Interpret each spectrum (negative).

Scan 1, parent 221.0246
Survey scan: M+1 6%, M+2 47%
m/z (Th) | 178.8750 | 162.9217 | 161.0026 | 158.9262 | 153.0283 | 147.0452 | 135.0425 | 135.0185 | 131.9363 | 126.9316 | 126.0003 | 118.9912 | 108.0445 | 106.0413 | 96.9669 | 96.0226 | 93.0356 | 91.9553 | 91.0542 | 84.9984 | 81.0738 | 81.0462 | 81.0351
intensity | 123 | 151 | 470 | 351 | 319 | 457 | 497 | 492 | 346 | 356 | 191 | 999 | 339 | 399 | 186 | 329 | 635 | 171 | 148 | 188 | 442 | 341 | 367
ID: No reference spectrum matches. Candidate ion formulas, none certain: C6H9N2O5S- 0.45. Precursor loses C2H4O2 to 161.0026. tR 227 s.

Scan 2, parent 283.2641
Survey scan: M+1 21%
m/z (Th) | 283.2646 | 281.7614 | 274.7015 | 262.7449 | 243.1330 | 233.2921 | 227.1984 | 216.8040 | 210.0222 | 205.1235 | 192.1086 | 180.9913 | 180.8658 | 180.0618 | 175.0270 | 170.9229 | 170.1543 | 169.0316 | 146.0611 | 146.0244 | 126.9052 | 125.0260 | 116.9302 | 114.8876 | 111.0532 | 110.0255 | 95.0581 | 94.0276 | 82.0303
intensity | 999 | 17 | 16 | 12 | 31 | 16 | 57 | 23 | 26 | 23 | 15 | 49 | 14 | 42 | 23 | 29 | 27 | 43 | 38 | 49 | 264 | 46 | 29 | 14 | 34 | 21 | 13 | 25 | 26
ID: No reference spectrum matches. No formula scored well. Precursor loses C4H8 to 227.1984. tR 227 s.

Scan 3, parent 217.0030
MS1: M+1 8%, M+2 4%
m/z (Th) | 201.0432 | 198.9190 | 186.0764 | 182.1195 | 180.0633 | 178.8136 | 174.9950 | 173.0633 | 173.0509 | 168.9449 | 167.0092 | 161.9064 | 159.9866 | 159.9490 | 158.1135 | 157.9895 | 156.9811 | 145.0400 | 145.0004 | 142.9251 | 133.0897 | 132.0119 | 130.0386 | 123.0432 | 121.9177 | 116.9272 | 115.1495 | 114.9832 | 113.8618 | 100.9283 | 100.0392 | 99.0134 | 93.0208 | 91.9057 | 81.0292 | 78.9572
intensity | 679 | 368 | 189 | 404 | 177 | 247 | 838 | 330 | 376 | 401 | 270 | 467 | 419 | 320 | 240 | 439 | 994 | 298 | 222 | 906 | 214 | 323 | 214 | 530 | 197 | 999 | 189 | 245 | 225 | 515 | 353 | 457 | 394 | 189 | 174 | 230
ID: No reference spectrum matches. No formula scored well. Precursor loses C2H4O2 to 156.9811. tR 228 s.
